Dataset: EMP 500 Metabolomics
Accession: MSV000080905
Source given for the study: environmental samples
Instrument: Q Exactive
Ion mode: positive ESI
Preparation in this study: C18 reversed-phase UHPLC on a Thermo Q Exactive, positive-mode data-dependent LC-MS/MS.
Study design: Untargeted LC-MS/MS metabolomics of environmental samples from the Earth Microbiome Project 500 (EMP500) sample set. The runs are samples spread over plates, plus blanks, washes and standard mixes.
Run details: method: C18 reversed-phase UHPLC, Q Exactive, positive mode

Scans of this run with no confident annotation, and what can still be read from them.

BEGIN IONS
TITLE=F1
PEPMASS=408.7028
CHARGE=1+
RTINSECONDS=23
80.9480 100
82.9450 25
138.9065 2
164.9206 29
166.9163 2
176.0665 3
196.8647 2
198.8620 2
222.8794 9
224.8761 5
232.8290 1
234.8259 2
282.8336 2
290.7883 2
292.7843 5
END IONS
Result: Likely inorganic or metal-containing ion. Estimated probability 0.80.

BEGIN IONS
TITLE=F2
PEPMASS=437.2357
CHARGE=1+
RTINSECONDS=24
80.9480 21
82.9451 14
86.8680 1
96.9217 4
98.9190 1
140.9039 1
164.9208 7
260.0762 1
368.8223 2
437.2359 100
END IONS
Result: Ion formula C18H38NaO10+; adduct and structure open. This ion alone may not settle the call.

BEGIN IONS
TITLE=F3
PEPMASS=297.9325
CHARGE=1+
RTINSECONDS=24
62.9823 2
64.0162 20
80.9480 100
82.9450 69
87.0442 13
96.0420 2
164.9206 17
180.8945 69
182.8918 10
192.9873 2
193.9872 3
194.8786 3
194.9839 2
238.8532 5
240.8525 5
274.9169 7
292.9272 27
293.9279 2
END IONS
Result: Likely inorganic or metal-containing ion. Estimated probability 0.65.

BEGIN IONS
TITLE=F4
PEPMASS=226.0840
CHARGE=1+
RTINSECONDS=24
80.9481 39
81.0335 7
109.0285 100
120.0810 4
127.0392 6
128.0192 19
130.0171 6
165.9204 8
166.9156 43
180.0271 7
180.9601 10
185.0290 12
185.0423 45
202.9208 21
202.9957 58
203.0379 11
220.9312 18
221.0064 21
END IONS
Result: Low-mass fragments fit 127.0392 C6H7O3+, 109.0285 C6H5O2+, 81.0335 C5H5O+.

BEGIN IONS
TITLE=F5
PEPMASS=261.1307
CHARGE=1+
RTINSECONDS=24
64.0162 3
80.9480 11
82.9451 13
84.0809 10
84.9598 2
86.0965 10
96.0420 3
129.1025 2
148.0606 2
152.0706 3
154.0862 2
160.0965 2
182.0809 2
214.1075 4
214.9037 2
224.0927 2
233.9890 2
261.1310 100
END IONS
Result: Low-mass fragments fit 154.0862 C8H12NO2+, 152.0706 C8H10NO2+, 129.1025 C6H13N2O+, 86.0965 C5H12N+, 84.0809 C5H10N+. Commonly read as 86.0965 (leucine or isoleucine immonium), 84.0809 (lysine or pipecolate immonium), though other structures fit.

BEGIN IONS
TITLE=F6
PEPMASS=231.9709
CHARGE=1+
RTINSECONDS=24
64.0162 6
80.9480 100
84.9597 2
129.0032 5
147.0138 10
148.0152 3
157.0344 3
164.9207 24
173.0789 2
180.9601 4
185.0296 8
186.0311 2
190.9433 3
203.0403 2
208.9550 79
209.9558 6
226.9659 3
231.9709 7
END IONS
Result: Likely inorganic or metal-containing ion. Estimated probability 0.80.

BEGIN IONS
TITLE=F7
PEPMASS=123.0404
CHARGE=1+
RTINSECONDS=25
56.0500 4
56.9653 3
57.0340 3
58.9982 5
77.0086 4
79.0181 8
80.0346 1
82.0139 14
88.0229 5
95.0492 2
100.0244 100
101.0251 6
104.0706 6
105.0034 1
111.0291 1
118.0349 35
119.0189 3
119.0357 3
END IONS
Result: Likely magnesium adduct ion: MgC4H7N2O+. This scan alone may not settle the call. Estimated probability 0.87.

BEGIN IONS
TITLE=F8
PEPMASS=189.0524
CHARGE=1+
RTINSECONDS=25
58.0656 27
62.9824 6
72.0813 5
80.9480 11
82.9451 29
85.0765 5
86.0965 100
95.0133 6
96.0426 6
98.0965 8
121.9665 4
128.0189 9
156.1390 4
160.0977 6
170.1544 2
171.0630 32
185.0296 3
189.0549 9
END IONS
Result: Low-mass fragments fit 95.0133 C5H3O2+, 72.0813 C4H10N+, 58.0656 C3H8N+.
